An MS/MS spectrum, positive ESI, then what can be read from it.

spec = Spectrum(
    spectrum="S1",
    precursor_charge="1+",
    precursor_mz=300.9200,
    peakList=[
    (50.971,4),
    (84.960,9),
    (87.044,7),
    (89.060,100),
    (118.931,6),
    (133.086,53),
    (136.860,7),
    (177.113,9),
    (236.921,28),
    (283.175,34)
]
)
Small ions: 89.060 C4H9O2+, 87.044 C4H7O2+. Often a marker: 89.060 (polyethylene glycol unit); isomers are possible. It comes off at 6.7 min.

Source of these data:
Acquired on: Q Exactive
Run type: blank
Method: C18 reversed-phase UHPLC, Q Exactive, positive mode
Project: EMP 500 Metabolomics
MassIVE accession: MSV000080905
